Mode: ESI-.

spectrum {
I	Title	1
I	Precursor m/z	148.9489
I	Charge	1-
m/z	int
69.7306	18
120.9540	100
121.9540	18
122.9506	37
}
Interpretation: Reads as inorganic or metal-containing ion. A better scan would help confirm this. tR 0.4 min. Collision energy 40.

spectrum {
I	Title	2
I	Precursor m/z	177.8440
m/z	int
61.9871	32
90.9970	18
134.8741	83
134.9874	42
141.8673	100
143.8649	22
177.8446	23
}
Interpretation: Reads as inorganic or metal-containing ion. tR 0.4 min. Collision energy 40.

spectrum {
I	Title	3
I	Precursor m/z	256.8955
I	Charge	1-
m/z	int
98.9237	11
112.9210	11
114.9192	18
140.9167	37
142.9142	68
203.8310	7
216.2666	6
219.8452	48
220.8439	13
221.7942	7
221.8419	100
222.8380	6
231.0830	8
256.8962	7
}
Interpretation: Reads as inorganic or metal-containing ion. tR 0.4 min. Collision energy 40.

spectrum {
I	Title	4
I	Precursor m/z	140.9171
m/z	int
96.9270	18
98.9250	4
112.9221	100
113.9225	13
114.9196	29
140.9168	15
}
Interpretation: Reads as inorganic or metal-containing ion. tR 0.4 min. Collision energy 40.

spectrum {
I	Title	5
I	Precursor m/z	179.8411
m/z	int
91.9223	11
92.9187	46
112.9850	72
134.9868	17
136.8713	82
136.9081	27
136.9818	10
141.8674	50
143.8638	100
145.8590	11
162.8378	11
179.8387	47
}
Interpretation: Reads as inorganic or metal-containing ion. tR 0.4 min. Collision energy 40.

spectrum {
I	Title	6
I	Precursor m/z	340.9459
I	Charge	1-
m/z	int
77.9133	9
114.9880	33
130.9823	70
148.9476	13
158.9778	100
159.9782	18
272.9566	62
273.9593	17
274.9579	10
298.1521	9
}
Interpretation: Reads as inorganic or metal-containing ion. tR 0.4 min. Collision energy 40.

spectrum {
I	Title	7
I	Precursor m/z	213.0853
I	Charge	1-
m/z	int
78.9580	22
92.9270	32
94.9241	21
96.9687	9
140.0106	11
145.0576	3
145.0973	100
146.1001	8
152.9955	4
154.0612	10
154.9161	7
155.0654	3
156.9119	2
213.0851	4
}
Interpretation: Not annotated. tR 0.4 min. Collision energy 40.

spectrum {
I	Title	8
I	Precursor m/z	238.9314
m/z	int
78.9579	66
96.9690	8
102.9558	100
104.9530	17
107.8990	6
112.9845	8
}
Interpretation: Reads as inorganic or metal-containing ion. tR 0.4 min. Collision energy 40.

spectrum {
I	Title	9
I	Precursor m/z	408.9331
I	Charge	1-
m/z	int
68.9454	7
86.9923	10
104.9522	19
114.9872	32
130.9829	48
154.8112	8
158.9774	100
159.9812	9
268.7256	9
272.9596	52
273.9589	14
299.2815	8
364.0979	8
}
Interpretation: Reads as inorganic or metal-containing ion. tR 0.4 min. Collision energy 40.

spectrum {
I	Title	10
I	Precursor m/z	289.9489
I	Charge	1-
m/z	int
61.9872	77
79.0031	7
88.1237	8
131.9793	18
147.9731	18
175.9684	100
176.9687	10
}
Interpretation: Reads as inorganic or metal-containing ion. tR 0.4 min. Collision energy 40.

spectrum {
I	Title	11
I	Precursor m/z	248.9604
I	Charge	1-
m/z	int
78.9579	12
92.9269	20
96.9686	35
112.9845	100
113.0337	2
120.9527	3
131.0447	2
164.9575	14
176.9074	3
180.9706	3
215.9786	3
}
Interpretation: Reads as inorganic or metal-containing ion. tR 0.4 min. Collision energy 40.

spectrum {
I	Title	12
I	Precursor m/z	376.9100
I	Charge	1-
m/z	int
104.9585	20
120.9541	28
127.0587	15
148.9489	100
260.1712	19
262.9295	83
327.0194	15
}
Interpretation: Reads as inorganic or metal-containing ion. A better scan would help confirm this. tR 0.4 min. Collision energy 40.

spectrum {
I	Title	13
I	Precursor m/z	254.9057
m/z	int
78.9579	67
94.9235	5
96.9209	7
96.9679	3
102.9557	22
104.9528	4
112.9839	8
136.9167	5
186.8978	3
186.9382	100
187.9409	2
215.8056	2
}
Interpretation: Reads as inorganic or metal-containing ion. The spectrum may be mixed. tR 0.4 min. Collision energy 40.

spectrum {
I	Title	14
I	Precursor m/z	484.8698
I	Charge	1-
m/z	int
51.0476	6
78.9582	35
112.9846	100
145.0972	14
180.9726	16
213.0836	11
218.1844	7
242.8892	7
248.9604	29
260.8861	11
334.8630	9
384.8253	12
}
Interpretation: Reads as inorganic or metal-containing ion. tR 0.4 min. Collision energy 40.

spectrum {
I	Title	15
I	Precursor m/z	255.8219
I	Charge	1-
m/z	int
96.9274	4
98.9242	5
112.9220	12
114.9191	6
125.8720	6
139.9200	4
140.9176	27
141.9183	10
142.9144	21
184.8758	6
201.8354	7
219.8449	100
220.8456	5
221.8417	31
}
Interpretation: Reads as inorganic or metal-containing ion. tR 0.4 min. Collision energy 40.

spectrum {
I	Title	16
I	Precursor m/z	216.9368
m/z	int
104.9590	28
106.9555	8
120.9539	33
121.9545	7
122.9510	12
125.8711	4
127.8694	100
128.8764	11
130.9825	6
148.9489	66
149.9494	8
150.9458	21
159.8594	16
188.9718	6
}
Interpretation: Reads as inorganic or metal-containing ion. tR 0.4 min. Collision energy 40.

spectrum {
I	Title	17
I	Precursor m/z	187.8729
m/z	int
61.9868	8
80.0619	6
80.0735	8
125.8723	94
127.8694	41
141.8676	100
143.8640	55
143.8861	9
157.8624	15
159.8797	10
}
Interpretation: Reads as inorganic or metal-containing ion. tR 0.4 min. Collision energy 40.

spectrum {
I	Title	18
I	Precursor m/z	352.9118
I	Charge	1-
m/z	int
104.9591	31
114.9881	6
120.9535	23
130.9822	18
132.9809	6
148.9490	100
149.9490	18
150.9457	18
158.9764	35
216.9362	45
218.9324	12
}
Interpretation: Reads as inorganic or metal-containing ion. tR 0.4 min. Collision energy 40.

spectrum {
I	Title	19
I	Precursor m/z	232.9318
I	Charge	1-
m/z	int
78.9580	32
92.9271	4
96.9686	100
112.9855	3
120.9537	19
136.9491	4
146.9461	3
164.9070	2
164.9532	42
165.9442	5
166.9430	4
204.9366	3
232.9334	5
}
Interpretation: Reads as inorganic or metal-containing ion. The spectrum may be mixed. tR 0.4 min. Collision energy 40.

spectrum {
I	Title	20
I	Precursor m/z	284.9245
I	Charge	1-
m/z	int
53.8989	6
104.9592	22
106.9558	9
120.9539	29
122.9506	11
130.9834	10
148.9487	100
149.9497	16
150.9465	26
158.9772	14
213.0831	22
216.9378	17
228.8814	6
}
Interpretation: Reads as inorganic or metal-containing ion. tR 0.4 min. Collision energy 40.

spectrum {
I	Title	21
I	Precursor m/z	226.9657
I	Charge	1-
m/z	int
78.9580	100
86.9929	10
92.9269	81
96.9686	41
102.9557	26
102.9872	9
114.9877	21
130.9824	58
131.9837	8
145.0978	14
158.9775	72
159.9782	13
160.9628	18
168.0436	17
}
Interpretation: Reads as inorganic or metal-containing ion. tR 0.4 min. Collision energy 40.

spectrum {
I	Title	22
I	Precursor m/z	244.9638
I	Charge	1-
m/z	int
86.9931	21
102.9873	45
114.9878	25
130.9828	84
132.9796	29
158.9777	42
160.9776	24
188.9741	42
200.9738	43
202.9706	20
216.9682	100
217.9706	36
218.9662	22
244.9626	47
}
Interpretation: Reads as inorganic or metal-containing ion. tR 0.4 min. Collision energy 40.

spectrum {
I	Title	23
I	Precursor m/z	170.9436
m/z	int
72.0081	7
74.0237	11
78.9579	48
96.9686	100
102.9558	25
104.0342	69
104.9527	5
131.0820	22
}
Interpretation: Not annotated. tR 0.4 min. Collision energy 40.

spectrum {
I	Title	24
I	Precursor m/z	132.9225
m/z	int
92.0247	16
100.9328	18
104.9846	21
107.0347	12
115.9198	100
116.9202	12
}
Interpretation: Reads as inorganic or metal-containing ion. A better scan would help confirm this. tR 0.4 min. Collision energy 40.

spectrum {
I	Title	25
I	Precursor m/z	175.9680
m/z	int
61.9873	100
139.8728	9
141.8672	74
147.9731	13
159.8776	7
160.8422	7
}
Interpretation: Reads as inorganic or metal-containing ion. tR 0.4 min. Collision energy 40.

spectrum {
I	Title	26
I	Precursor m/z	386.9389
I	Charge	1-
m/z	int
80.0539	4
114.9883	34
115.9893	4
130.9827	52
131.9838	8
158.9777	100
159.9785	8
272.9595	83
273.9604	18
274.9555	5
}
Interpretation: Reads as inorganic or metal-containing ion. tR 0.4 min. Collision energy 40.

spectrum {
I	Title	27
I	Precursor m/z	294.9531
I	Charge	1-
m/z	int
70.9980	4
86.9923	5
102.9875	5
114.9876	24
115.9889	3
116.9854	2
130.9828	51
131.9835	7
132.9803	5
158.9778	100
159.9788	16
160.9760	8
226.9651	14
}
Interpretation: Reads as inorganic or metal-containing ion. tR 0.4 min. Collision energy 40.

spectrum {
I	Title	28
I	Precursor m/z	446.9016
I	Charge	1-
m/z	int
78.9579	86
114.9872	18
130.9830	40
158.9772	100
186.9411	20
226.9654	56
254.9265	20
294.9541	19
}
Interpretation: Reads as inorganic or metal-containing ion. tR 0.4 min. Collision energy 40.

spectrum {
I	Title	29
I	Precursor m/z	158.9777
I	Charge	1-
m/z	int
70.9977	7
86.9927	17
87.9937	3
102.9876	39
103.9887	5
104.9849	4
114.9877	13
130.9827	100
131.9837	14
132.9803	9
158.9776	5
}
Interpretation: Precursor loses CO to 130.9827, CO2 to 114.9877. tR 0.4 min. Collision energy 40.

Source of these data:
Sample origin: Homo sapiens
Mass spectrometer: Thermo Q Exactive HF-X Orbitrap
Sample: method: negative ion mode; strain: SNU-668 Erastin-resistant; genotype: ESRP1 knockdown (shRNA); material: gastric cancer cells; treatment: Knockout; chromatography: Reversed phase; ACQUITY UPLC HSS T3 (100 x 2.1 mm, 1.8 µm)
Study: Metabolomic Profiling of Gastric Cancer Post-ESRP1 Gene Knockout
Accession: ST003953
